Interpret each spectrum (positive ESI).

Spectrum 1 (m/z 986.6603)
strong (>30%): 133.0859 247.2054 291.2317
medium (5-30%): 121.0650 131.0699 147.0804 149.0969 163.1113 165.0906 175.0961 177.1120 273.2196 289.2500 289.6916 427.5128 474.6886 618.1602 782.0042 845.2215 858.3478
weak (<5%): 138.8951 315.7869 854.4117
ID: Tentatively CCCCCCCCCc1ccc(OCCOCCOCCOCCOCCOCCOCCOCCOCCOCCOCCOCCOCCOCCOCCOCCOCCO)cc1 (C49H92O18, [M+NH4]+). RT 799 s.
Fragment ions: m/z 121.0650 C8H9O+; m/z 131.0699 C6H11O3+; m/z 133.0859 C6H13O3+; m/z 147.0804 C10H11O+; m/z 149.0969 C10H13O+; m/z 163.1113 C11H15O+; m/z 165.0906 C10H13O2+; m/z 175.0961 C8H15O4+; m/z 177.1120 C8H17O4+; m/z 247.2054 C17H27O+; m/z 291.2317 C19H31O2+
Structure candidates for C49H92O18 [M+NH4]+, most likely first: CCCCCCCCCc1ccc(OCCOCCOCCOCCOCCOCCOCCOCCOCCOCCOCCOCCOCCOCCOCCOCCOCCO)cc1, p=0.58; not listed, p=0.42

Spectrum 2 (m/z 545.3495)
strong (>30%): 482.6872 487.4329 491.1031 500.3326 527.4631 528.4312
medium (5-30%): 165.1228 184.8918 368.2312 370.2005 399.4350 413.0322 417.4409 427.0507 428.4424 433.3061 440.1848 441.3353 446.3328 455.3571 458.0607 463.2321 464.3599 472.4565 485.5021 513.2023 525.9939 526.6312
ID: Tentative composition C31H50N2O4P+. Another ion of the same compound would help confirm this. Some main peaks are unassigned, so the spectrum may be mixed. RT 806 s.

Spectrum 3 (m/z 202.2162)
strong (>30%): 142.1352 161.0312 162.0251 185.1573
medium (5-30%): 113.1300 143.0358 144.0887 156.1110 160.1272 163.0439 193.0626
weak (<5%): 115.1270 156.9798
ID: Tentative composition C12H28NO+. Some main peaks are unassigned, so the spectrum may be mixed. RT 575 s.

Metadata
Source: Mus musculus
Mass spectrometer: LTQ Orbitrap Velos
Preparation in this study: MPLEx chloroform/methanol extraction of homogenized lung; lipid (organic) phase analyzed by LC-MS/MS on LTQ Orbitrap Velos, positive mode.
Run details: time: 2 days; method: lipidomics LC-MS/MS positive mode, LTQ Orbitrap Velos; material: lung
Project: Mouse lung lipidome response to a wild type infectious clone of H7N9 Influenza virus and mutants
